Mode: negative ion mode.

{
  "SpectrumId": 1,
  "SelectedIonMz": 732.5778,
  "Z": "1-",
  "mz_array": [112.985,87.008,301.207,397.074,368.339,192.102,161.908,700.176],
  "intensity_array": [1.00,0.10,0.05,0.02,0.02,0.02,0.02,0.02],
  "ann": ["C2F3O2-","","","","","","",""]
}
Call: Tentative composition C42H77F3NO5-. This ion alone may not settle the call. Estimated probability 0.66. Eluted at 751 s. Energy setting: 25.

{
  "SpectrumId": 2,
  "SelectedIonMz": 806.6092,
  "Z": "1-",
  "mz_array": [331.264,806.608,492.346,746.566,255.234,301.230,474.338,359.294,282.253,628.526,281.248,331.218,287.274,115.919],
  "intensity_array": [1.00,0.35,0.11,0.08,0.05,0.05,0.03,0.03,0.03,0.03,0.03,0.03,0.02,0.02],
  "ann": ["C22H35O2-","C47H85NO7P- precursor","C25H51NO6P-","","","","","","","","","","",""]
}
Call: Tentatively the lipid PE O-42:5 (C47H86NO7P, [M-H]-). Estimated probability 0.61. Eluted at 752 s. Energy setting: 25.

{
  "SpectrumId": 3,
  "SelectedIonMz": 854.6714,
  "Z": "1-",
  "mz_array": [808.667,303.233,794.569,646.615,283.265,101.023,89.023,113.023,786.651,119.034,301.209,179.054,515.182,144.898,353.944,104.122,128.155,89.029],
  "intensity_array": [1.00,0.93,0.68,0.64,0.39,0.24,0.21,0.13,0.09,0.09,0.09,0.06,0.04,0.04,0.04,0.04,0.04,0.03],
  "ann": ["C48H90NO8-","C20H31O2-","","C42H80NO3-","C18H35O2-","C4H5O3-","C3H5O3-","","","C4H7O4-","","","","","","","",""]
}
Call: Tentative composition C49H92NO10-. This scan alone may not settle the call. Estimated probability 0.82. Eluted at 753 s. Energy setting: 25.

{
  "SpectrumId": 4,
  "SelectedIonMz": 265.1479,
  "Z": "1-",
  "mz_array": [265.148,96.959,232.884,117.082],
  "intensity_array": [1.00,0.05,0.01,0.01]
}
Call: Tentative composition C12H25O4S-. Eluted at 754 s. Energy setting: 25.

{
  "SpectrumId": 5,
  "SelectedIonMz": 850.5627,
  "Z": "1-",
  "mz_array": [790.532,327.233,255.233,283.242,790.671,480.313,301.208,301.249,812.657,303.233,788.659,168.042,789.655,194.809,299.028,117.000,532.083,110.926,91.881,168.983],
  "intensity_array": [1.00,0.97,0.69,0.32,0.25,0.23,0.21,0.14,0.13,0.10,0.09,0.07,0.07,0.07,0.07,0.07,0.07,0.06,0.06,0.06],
  "ann": ["","C22H31O2-","C16H31O2-","","","C30H42NO4-","","","","C20H31O2-","","C4H11NO4P-","","","","","","","",""]
}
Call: Ion formula C47H81NO10P-; adduct and structure open. Likely class: Glycerophospholipids. Estimated probability 0.94. Eluted at 754 s. Energy setting: 25.

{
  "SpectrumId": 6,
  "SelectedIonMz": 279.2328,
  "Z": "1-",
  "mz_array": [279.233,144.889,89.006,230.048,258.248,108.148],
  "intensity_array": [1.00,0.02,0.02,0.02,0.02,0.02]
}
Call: Tentative composition C18H31O2-. May be an in-source fragment. Eluted at 756 s. Energy setting: 25.

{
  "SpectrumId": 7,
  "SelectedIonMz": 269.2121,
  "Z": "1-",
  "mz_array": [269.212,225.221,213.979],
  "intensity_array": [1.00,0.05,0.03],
  "ann": ["C16H29O3- precursor","C15H29O-",""]
}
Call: Ion formula C16H29O3-; adduct and structure open. This scan alone may not settle the call. Estimated probability 0.94. Eluted at 756 s. Energy setting: 25.

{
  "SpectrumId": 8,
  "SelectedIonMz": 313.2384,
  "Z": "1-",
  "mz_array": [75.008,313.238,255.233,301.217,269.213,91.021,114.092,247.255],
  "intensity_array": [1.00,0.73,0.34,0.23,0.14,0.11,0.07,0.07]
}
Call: C18H33O4-; most likely C18H34O4 as [M-H]-. No structure assigned. Eluted at 757 s. Energy setting: 25.

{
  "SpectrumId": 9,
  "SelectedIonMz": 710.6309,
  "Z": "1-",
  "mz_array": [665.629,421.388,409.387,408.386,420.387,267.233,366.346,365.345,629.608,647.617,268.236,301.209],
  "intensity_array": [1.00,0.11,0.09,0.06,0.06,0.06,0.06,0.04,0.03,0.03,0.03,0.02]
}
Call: Tentative composition C43H84NO6-. This ion alone may not settle the call. Eluted at 757 s. Energy setting: 25.

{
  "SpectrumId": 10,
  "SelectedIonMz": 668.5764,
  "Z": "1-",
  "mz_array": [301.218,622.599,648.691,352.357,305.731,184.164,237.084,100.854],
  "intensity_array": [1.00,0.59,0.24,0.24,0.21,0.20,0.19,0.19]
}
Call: Tentative composition C41H79ClNO3-. This ion alone may not settle the call. Eluted at 760 s. Energy setting: 25.

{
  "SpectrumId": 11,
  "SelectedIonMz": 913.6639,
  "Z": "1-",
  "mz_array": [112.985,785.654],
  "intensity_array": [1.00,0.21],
  "ann": ["C2H2NaO4-","C45H90N2O6P-"]
}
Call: Tentative composition C48H95N2NaO10P-. This ion alone may not settle the call. Estimated probability 0.52. Eluted at 760 s. Energy setting: 25.

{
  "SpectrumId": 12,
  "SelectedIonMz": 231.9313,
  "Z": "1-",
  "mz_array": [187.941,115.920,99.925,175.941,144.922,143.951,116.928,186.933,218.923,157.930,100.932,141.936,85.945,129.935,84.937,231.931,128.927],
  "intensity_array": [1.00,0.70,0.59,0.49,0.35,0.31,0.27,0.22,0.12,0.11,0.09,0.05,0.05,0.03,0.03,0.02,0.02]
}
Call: Reads as inorganic or metal-containing ion. Estimated probability 0.80. Eluted at 762 s. Energy setting: 25.

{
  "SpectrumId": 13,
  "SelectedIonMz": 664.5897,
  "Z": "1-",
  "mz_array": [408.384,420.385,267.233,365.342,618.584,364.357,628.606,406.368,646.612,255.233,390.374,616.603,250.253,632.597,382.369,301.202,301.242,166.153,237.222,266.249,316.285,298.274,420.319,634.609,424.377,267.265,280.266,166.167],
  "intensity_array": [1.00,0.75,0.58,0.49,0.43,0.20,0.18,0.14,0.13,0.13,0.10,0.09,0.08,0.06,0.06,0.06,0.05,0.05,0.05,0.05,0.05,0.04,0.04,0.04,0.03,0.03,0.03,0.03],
  "ann": ["C26H50NO2-","C27H50NO2-","C17H31O2-","C24H45O2-","C40H76NO3-","C24H46NO-","","C26H48NO2-","","C16H31O2-","C26H48NO-","","","","C24H48NO2-","C16H29O5-","","","C16H29O-","C17H32NO-","C18H38NO3-","C18H36NO2-","","","","","",""]
}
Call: Tentative composition C41H78NO5-. Estimated probability 0.69. Eluted at 762 s. Energy setting: 25.

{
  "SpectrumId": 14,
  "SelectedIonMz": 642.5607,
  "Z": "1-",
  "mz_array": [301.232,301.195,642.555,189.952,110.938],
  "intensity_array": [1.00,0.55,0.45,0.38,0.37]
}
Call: Tentative composition C39H77ClNO3-. This ion alone may not settle the call. Eluted at 764 s. Energy setting: 25.

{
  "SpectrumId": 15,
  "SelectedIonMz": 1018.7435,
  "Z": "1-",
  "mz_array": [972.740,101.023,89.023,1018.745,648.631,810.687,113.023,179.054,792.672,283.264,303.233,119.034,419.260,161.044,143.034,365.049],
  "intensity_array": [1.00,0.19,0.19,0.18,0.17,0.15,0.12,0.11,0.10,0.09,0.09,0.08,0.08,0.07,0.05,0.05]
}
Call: Ion formula C55H104NO15-; adduct and structure open. Eluted at 766 s. Energy setting: 25.

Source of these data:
Acquired on: Thermo Q Exactive Plus Orbitrap
Run type: pooled QC
Method: negative mode, reversed phase C18
Sample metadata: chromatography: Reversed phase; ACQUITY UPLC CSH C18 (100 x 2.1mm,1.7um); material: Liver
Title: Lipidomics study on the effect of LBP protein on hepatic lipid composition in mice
